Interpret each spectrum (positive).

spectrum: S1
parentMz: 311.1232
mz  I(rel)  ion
84.043  7  C4H6NO+
84.083  4
85.088  4
91.056  31
95.050  28  C6H7O+
97.054  3
97.939  4
103.054  6  C8H7+
107.051  8
119.049  65  C8H7O+
120.056  5
121.052  3
123.044  61  C7H7O2+
124.049  3
126.058  6
131.050  3
136.076  100  C8H10NO+ tyrosine immonium
137.081  16
138.086  4
147.045  22  C9H7O2+
148.044  4
165.053  10  C9H9O3+
165.089  4
167.118  3
174.092  7  C11H12NO+
202.062  3
202.086  16  C12H12NO2+
210.054  5  C13H8NO2+
213.121  3
230.106  3
248.094  5
Result: Likely Glutamyltyrosine, NC(CCC(=O)NC(Cc1ccc(O)cc1)C(=O)O)C(=O)O (C14H18N2O6, [M+H]+). Likely class: Carboxylic acids and derivatives. It comes off at 1.6 min.
Ranked candidates for C14H18N2O6 [M+H]+: Glutamyltyrosine, NC(CCC(=O)NC(Cc1ccc(O)cc1)C(=O)O)C(=O)O (0.89); other (0.11)

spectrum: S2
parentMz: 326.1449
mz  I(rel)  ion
81.072  8
85.085  6
97.079  7
110.070  7  C5H8N3+
117.046  6  C7H5N2+
120.081  6  C8H10N+
124.053  17
130.083  13
137.075  7
138.099  6
146.974  6
149.045  14
151.101  6
159.068  11
167.054  7
169.112  6
178.072  7
180.032  6
194.103  100
195.106  24
250.047  6
283.164  6
320.016  6
Result: C13H20N5O5+; most likely C13H19N5O5 as [M+H]+. No structure assigned. It comes off at 2.2 min.

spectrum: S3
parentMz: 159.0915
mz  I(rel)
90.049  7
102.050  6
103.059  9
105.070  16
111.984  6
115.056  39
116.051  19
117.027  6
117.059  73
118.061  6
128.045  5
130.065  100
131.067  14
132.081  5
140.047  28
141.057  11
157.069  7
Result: Fragments with one fitting formula: 132.081 C9H10N+, 130.065 C9H8N+, 105.070 C8H9+. Often a marker: 130.065 (indole methylene); isomers are possible. Formula: undetermined. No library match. It comes off at 2.4 min.

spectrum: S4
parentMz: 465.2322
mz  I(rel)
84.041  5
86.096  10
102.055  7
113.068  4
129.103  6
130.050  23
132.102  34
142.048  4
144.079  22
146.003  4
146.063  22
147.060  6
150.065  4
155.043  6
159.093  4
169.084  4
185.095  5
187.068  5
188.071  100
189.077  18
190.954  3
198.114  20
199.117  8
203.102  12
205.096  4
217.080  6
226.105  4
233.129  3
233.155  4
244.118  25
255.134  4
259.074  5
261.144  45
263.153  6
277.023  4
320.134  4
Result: Fragments with one fitting formula: 130.050 C5H8NO3+, 102.055 C4H8NO2+, 86.096 C5H12N+. Formula: undetermined. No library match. It comes off at 2.4 min.

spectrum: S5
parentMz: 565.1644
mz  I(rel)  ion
84.081  5  C5H10N+
136.062  100
137.062  6
138.054  6
141.069  6  C11H9+
157.066  5
158.093  6
170.075  5
173.087  5
187.073  10
187.143  5
188.068  7
194.081  8
199.142  6
200.142  6
201.083  5
201.120  8
204.101  5
206.031  6
210.120  6
212.095  7
213.125  7
216.095  14
217.081  8
228.147  5
229.115  5
235.104  5
242.089  6
245.082  8
246.077  8
247.111  5
258.147  9
276.142  5
290.187  5
310.089  5
332.075  12
Result: Tentative composition C20H26N10O8P+. Likely class: Purine nucleotides. It comes off at 2.5 min.
Ranked candidates for C20H25N10O8P [M+H]+: dApdA, Nc1ncnc2c1ncn2C1CC(O)C(COP(=O)(O)OC2CC(n3cnc4c(N)ncnc43)OC2CO)O1 (0.20); Cc1cn(C2CC(N=[N+]=[N-])C(COP(=O)(O)OCC3CCC(n4cnc5c(N)ncnc54)O3)O2)c(=O)[nH]c1=O (0.05); Nc1ncnc2c1ncn2C1CC(O)C(COP(=O)(O)OCC2OC(n3cnc4c(N)ncnc43)CC2O)O1 (0.04); other (0.71)

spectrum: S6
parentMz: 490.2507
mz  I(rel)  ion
84.044  12  C4H6NO+
86.098  40
87.102  14
102.056  25  C4H8NO2+
128.068  11
131.083  25
132.105  12
141.067  15
147.071  13
152.075  12
157.060  12  C6H9N2O3+
159.079  20
171.114  25
173.128  59  C8H17N2O2+
175.102  20
183.116  23  C14H15+
184.073  23
188.069  21
189.081  11
195.079  13
197.127  11
201.085  100
201.125  16
202.084  33
213.097  20
215.139  54  C10H19N2O3+
226.156  14
229.119  14  C10H17N2O4+
232.128  11  C9H18N3O4+
243.133  50  C11H19N2O4+
245.102  13
254.148  55
256.122  14
319.155  15
332.184  15
358.179  13  C12H28N3O9+
Result: C20H36N5O9+; most likely C20H35N5O9 as [M+H]+. No structure assigned. This scan alone may not settle the call. It comes off at 2.8 min.

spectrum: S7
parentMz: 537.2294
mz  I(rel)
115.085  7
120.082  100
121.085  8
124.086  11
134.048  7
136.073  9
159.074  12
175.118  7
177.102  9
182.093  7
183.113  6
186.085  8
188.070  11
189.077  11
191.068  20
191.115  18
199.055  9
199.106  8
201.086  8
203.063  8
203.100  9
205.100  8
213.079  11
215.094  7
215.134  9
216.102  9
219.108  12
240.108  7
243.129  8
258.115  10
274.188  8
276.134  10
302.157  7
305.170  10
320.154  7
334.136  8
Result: Fragments with one fitting formula: 120.082 C8H10N+. Often a marker: 120.082 (phenylalanine immonium); isomers are possible. Formula: undetermined. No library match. It comes off at 2.8 min.

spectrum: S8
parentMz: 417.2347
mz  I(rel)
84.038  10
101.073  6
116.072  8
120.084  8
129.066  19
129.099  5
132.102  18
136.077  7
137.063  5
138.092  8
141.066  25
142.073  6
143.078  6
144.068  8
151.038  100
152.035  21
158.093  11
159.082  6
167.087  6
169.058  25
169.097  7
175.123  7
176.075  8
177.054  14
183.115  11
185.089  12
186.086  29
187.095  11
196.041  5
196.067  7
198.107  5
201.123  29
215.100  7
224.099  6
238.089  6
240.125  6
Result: Fragments with one fitting formula: 138.092 C8H12NO+, 132.102 C6H14NO2+, 116.072 C5H10NO2+. Formula: undetermined. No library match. It comes off at 3.0 min.

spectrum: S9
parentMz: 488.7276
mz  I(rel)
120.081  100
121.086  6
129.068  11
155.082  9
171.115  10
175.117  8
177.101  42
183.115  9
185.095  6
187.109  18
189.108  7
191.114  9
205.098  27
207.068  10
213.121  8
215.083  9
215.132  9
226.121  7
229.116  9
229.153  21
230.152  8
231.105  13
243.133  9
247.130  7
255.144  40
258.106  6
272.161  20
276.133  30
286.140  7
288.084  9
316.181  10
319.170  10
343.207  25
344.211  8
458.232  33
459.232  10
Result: Fragments with one fitting formula: 120.081 C8H10N+. Often a marker: 120.081 (phenylalanine immonium); isomers are possible. Formula: undetermined. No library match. It comes off at 3.0 min.

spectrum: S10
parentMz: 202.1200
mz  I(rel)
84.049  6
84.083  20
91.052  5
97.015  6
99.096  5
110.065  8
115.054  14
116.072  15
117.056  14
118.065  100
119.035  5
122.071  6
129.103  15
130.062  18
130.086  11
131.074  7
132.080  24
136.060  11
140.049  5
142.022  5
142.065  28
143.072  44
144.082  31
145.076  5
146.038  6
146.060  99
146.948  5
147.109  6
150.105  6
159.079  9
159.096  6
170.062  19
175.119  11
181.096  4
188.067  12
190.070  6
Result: Fragments with one fitting formula: 142.065 C10H8N+, 129.103 C6H13N2O+. Formula: undetermined. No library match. It comes off at 3.4 min.

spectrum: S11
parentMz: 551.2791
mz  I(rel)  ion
99.058  13
109.025  8
110.072  8  C5H8N3+
120.082  94  C8H10N+
121.088  10
129.104  32
130.085  17
146.077  9
147.112  14
162.056  8
175.111  9  C12H15O+
186.125  11
187.070  10
187.106  100
190.063  8  C14H8N+
199.115  8
201.117  10
203.049  8
204.129  46
207.115  24  C16H15+
213.057  8
229.117  12  C10H17N2O4+
230.091  8  C12H12N3O2+
235.106  40
237.109  9
252.084  9
261.124  12  C14H17N2O3+
274.120  8
287.138  9  C16H19N2O3+
291.166  53  C11H23N4O5+
309.190  8
346.096  8  C11H16N5O8+
438.237  14
439.245  8
451.173  11
551.279  29  C25H39N6O8+ precursor
Result: C25H39N6O8+; most likely C25H38N6O8 as [M+H]+. No structure assigned. Likely class: Polypeptides. This scan alone may not settle the call. It comes off at 3.4 min.
Ranked candidates for C25H38N6O8 [M+H]+: CC(=O)NC(C)C(=O)NC(Cc1ccccc1)C(=O)NC(CO)C(=O)NCC(=O)NC(CCCCN)C(=O)O (in silico) (0.18); other (0.82)

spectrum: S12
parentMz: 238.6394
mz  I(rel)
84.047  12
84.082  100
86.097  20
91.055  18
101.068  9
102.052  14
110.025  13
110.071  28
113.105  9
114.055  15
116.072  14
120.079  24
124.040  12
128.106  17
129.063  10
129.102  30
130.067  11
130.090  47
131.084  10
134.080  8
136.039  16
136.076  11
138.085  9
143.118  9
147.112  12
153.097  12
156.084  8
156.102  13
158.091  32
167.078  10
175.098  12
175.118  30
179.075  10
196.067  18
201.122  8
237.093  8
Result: Formula: undetermined. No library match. It comes off at 3.7 min.

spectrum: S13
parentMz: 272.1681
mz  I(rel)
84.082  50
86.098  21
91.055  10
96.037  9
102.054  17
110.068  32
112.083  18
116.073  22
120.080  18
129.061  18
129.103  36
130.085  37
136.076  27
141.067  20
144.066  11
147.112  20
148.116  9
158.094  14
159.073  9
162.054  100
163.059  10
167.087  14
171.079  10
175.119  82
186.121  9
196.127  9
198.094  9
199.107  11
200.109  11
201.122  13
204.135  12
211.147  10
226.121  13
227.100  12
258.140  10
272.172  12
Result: Fragments with one fitting formula: 147.112 C6H15N2O2+, 102.054 C4H8NO2+. Formula: undetermined. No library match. It comes off at 3.7 min.

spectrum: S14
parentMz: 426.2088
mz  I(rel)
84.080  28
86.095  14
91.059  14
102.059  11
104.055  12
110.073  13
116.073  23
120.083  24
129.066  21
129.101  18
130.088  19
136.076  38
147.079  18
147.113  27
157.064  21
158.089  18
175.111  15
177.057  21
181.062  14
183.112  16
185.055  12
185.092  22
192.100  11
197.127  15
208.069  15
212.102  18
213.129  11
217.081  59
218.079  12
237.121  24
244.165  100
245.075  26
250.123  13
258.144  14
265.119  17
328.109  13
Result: Fragments with one fitting formula: 86.095 C5H12N+, 84.080 C5H10N+. Often a marker: 84.080 (lysine or pipecolate immonium); isomers are possible. Formula: undetermined. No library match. It comes off at 3.7 min.

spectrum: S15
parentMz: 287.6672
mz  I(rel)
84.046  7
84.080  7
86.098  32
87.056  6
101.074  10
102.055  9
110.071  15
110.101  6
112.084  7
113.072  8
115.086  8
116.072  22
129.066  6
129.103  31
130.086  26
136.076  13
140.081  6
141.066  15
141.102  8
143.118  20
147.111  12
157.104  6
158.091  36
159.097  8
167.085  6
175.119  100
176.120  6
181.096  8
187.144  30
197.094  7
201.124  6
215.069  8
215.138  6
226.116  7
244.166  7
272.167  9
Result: Fragments with one fitting formula: 87.056 C3H7N2O+, 84.080 C5H10N+. Formula: undetermined. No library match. It comes off at 3.7 min.

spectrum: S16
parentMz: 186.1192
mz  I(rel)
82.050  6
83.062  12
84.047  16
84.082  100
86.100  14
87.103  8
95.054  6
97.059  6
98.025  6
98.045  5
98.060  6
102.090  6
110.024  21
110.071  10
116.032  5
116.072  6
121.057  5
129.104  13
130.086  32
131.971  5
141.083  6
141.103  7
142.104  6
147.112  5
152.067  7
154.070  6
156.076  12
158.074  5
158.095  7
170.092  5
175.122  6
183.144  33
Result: Fragments with one fitting formula: 147.112 C6H15N2O2+. Formula: undetermined. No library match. It comes off at 3.7 min.

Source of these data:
Organism or sample type: Mus musculus
Instrument: maXis
Sample metadata: background: antibiotic treated (ampicillin, vancomycin, neomycin, metronidazole); material: ileum; method: C18 reverse phase, ESI positive, maXis Impact HD; extract: methanol-water (7:3); treatment: vehicle gavage; health: healthy
Dataset: Antibiotic Mice All Tissue
